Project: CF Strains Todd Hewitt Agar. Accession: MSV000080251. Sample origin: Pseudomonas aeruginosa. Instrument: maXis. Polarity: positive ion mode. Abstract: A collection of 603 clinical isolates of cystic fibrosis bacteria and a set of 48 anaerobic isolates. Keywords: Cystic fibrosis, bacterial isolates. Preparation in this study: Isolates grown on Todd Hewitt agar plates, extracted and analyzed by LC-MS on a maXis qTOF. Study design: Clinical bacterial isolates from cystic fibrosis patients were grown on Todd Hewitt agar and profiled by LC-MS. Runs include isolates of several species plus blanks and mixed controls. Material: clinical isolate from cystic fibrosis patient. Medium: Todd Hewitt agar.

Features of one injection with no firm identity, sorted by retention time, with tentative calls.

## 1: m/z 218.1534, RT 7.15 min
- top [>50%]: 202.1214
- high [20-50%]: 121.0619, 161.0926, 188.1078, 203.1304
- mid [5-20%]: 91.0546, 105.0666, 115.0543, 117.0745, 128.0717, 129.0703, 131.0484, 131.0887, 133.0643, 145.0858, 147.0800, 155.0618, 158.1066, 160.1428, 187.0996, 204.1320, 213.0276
Best ion formula, uncertain: C14H20NO+.
Peaks: m/z 202.1214 C13H16NO+ (CH4 lost); m/z 188.1078 C12H14NO+ (C2H6 lost); m/z 147.0800 C10H11O+ (C4H9N lost); m/z 133.0643 C9H9O+ (C5H11N lost); m/z 131.0484 C9H7O+ (C5H13N lost); m/z 129.0703 C10H9+ (C4H11NO lost); m/z 115.0543 C9H7+; m/z 91.0546 C7H7+

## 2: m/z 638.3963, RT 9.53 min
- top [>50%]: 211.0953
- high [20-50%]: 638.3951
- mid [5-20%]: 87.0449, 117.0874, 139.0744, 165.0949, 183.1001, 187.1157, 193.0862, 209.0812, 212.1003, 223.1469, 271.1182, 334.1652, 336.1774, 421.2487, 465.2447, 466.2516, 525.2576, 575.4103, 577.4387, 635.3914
Low-mass fragments fit 87.0449 C4H7O2+.

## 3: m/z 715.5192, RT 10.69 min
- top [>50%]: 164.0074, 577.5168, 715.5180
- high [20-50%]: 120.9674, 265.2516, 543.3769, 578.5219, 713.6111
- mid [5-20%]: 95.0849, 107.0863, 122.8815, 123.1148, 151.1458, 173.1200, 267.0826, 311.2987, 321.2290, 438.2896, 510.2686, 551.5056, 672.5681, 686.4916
Low-mass fragments fit 107.0863 C8H11+, 95.0849 C7H11+.

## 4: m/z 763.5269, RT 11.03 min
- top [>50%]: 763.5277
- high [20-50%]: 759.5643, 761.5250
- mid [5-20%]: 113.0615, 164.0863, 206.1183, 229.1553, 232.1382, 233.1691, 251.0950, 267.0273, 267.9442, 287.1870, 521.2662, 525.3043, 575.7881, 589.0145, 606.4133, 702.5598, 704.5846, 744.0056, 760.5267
Unassigned.

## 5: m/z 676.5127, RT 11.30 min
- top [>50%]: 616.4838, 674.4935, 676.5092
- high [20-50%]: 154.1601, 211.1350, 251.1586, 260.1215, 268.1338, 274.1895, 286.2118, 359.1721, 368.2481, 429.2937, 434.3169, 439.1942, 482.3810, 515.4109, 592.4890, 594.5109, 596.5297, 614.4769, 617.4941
Unknown.

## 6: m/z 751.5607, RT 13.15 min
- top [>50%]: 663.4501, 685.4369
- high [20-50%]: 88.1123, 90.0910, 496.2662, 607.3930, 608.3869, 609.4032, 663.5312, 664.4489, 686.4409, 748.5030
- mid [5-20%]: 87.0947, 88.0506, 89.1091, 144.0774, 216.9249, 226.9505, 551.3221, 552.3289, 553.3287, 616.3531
Low-mass fragments fit 90.0910 C4H12NO+, 88.1123 C5H14N+.
